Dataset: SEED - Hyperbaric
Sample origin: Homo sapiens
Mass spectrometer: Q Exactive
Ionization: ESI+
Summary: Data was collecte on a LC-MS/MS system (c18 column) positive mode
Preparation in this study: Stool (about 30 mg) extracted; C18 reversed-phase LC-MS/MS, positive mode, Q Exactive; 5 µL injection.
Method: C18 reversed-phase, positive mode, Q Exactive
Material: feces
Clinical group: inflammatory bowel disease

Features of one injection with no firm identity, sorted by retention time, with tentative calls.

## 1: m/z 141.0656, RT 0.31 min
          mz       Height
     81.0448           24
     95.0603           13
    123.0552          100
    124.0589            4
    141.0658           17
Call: [M+H]+ of C6H8N2O2; best candidate, uncertain: imidazole propionate, O=C(O)CCc1c[nH]cn1.
Candidates for C6H8N2O2 [M+H]+, with the chance of each: imidazole propionate, O=C(O)CCc1c[nH]cn1: 0.53 | 2-(1,2-dihydropyrazin-2-yl)acetic acid, O=C(O)CC1C=NC=CN1: 0.05 | not listed: 0.42
Peak assignments: 81.0448 = C4H5N2+ loss of C2H4O2 | 95.0603 = C5H7N2+ loss of CH2O2 | 123.0552 = C6H7N2O+ loss of H2O | 141.0658 = C6H9N2O2+ (precursor)

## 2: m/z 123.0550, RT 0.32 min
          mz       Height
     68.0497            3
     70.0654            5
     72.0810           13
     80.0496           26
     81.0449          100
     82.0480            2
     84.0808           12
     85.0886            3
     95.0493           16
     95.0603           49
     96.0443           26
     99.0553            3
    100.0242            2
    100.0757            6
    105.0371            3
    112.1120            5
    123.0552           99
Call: C6H7N2O+; most likely C6H6N2O as [M+H]+. No structure assigned.
Candidates, with the chance of each: 2-Acetylpyrazine, CC(=O)c1cnccn1 as [M+H]+: 0.38 | imidazole propionate, O=C(O)CCc1c[nH]cn1 as [M+H-H2O]+: 0.07 | not listed: 0.55
Peak assignments: 80.0496 = C5H6N+ loss of HNCO | 81.0449 = C4H5N2+ loss of C2H2O | 95.0603 = C5H7N2+ loss of CO | 96.0443 = C5H6NO+ loss of HCN | 123.0552 = C6H7N2O+ (precursor)

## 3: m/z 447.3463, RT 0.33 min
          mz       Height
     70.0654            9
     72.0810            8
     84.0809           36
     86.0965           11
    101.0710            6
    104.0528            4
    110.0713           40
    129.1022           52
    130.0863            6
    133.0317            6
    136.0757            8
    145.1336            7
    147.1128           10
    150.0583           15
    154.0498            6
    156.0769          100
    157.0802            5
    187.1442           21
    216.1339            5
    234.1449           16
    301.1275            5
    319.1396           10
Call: By mass alone: 156.0769 C6H10N3O2+, 154.0498 C7H8NO3+, 147.1128 C6H15N2O2+, 145.1336 C7H17N2O+, 136.0757 C8H10NO+, 130.0863 C6H12NO2+, 129.1022 C6H13N2O+, 110.0713 C5H8N3+, 101.0710 C4H9N2O+, 86.0965 C5H12N+, 84.0809 C5H10N+, 72.0810 C4H10N+, 70.0654 C4H8N+. Possible markers: 110.0713 (histidine immonium), 84.0809 (lysine or pipecolate immonium).

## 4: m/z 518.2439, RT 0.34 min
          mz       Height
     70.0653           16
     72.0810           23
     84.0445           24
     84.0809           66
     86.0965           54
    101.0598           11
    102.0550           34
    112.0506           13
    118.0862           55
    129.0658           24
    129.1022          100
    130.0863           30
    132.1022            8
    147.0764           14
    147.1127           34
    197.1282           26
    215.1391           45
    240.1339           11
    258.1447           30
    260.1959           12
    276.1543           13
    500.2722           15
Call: By mass alone: 147.1127 C6H15N2O2+, 147.0764 C5H11N2O3+, 132.1022 C6H14NO2+, 130.0863 C6H12NO2+, 129.1022 C6H13N2O+, 129.0658 C5H9N2O2+, 118.0862 C5H12NO2+, 112.0506 C4H6N3O+, 102.0550 C4H8NO2+, 101.0598 C5H9O2+, 86.0965 C5H12N+, 84.0809 C5H10N+, 84.0445 C4H6NO+, 72.0810 C4H10N+, 70.0653 C4H8N+. Possible markers: 86.0965 (leucine or isoleucine immonium), 84.0809 (lysine or pipecolate immonium), 84.0445 (glutamate or glutamine fragment). Ranked ion formulas (unconfirmed): C33H32N3O3+ 0.26.

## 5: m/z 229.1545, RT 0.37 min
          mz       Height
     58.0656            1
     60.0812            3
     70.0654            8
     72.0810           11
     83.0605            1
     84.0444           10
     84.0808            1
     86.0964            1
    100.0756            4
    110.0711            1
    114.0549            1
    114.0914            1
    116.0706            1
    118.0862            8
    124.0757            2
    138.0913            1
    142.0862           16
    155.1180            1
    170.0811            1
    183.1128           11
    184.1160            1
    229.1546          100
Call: Likely Tmap, CC(C(=O)N1CCCC1C(=O)[O-])[N+](C)(C)C (C11H21N2O3, [M]+). Class: Carboxylic acids and derivatives.
Candidates for C11H20N2O3 [M]+, with the chance of each: Tmap, CC(C(=O)N1CCCC1C(=O)[O-])[N+](C)(C)C: 0.71 | not listed: 0.29
Peak assignments: 58.0656 = C3H8N+ loss of C8H13NO3 | 60.0812 = C3H10N+ protonated trimethylamine | 70.0654 = C4H8N+ pyrrolinium (proline/pyrrolidine immonium) | 72.0810 = C4H10N+ loss of C7H11NO3 | 83.0605 = C4H7N2+ loss of C7H14O3 | 84.0444 = C4H6NO+ loss of C7H15NO2 | 84.0808 = C5H10N+ loss of C6H11NO3 | 86.0964 = C5H12N+ loss of C6H9NO3 | 100.0756 = C5H10NO+ loss of C6H11NO2 | 114.0549 = C5H8NO2+ loss of C6H13NO | 114.0914 = C6H12NO+ loss of C5H9NO2 | 118.0862 = C5H12NO2+ loss of C6H9NO | 124.0757 = C7H10NO+ loss of C4H11NO2 | 138.0913 = C8H12NO+ loss of C3H9NO2 | 142.0862 = C7H12NO2+ loss of C4H9NO | 155.1180 = C8H15N2O+ loss of C3H6O2 | 170.0811 = C8H12NO3+ loss of C3H9N | 183.1128 = C9H15N2O2+ loss of C2H6O | 229.1546 = C11H21N2O3+ (precursor)

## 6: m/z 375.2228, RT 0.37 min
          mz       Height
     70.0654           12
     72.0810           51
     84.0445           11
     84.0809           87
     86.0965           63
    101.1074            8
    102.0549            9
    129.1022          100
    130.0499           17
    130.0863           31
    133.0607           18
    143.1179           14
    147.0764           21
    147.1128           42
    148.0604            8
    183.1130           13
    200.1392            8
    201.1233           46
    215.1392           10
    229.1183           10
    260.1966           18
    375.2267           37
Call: Tentatively Asp-Lys-Leu, CC(C)CC(NC(=O)C(CCCCN)NC(=O)C(N)CC(=O)O)C(=O)O or a related isomer (C16H30N4O6, [M+H]+). Class: Polypeptides.
Candidates for C16H30N4O6 [M+H]+, with the chance of each: Asp-Lys-Leu, CC(C)CC(NC(=O)C(CCCCN)NC(=O)C(N)CC(=O)O)C(=O)O: 0.07 | Asp-Lys-Ile, CCC(C)C(NC(=O)C(CCCCN)NC(=O)C(N)CC(=O)O)C(=O)O: 0.05 | not listed: 0.88
Peak assignments: 70.0654 = C4H8N+ | 72.0810 = C4H10N+ | 84.0445 = C4H6NO+ | 84.0809 = C5H10N+ | 86.0965 = C5H12N+ | 101.1074 = C5H13N2+ | 102.0549 = C4H8NO2+ | 129.1022 = C6H13N2O+ | 130.0499 = C5H8NO3+ | 130.0863 = C6H12NO2+ | 133.0607 = C4H9N2O3+ | 143.1179 = C7H15N2O+ | 147.0764 = C5H11N2O3+ | 147.1128 = C6H15N2O2+ | 148.0604 = C5H10NO4+ | 183.1130 = C9H15N2O2+ loss of C7H16N2O4 | 200.1392 = C9H18N3O2+ loss of C7H13NO4 | 201.1233 = C9H17N2O3+ loss of C7H14N2O3 | 215.1392 = C10H19N2O3+ loss of C6H12N2O3 | 229.1183 = C10H17N2O4+ loss of C6H14N2O2 | 260.1966 = C12H26N3O3+ loss of C4H5NO3 | 375.2267 = C16H31N4O6+ (precursor)

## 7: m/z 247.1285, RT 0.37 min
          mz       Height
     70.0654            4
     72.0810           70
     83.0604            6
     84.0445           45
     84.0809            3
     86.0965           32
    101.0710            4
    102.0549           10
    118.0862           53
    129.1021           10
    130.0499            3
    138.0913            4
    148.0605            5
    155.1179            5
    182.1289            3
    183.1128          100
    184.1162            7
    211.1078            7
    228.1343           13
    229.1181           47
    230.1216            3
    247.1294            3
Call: Tentatively H-glu-val-oh, CC(C)C(NC(=O)C(N)CCC(=O)O)C(=O)O or a related isomer (C10H18N2O5, [M+H]+).
Candidates for C10H18N2O5 [M+H]+, with the chance of each: H-glu-val-oh, CC(C)C(NC(=O)C(N)CCC(=O)O)C(=O)O: 0.64 | gamma-glutamylvaline, CC(C)C(NC(=O)CCC(N)C(=O)O)C(=O)O: 0.04 | not listed: 0.32
Peak assignments: 70.0654 = C4H8N+ loss of C6H11NO5 | 72.0810 = C4H10N+ loss of C6H9NO5 | 83.0604 = C4H7N2+ loss of C6H12O5 | 84.0445 = C4H6NO+ loss of C6H13NO4 | 86.0965 = C5H12N+ loss of C5H7NO5 | 102.0549 = C4H8NO2+ loss of C6H11NO3 | 118.0862 = C5H12NO2+ loss of C5H7NO3 | 129.1021 = C6H13N2O+ loss of C4H6O4 | 138.0913 = C8H12NO+ loss of C2H7NO4 | 148.0605 = C5H10NO4+ loss of C5H9NO | 155.1179 = C8H15N2O+ loss of C2H4O4 | 183.1128 = C9H15N2O2+ loss of CH2O2 + H2O | 211.1078 = C10H15N2O3+ loss of 2 H2O | 229.1181 = C10H17N2O4+ loss of H2O | 247.1294 = C10H19N2O5+ (precursor)

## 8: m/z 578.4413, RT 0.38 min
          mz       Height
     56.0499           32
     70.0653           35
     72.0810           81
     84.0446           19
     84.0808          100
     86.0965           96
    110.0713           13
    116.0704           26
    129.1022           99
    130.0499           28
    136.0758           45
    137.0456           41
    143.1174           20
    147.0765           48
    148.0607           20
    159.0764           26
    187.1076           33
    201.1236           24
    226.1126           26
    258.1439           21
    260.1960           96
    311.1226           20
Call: By mass alone: 159.0764 C6H11N2O3+, 147.0765 C5H11N2O3+, 136.0758 C8H10NO+, 130.0499 C5H8NO3+, 129.1022 C6H13N2O+, 116.0704 C5H10NO2+, 110.0713 C5H8N3+, 86.0965 C5H12N+, 84.0808 C5H10N+, 84.0446 C4H6NO+, 72.0810 C4H10N+, 70.0653 C4H8N+, 56.0499 C3H6N+. Possible markers: 136.0758 (tyrosine immonium), 86.0965 (leucine or isoleucine immonium), 84.0808 (lysine or pipecolate immonium).
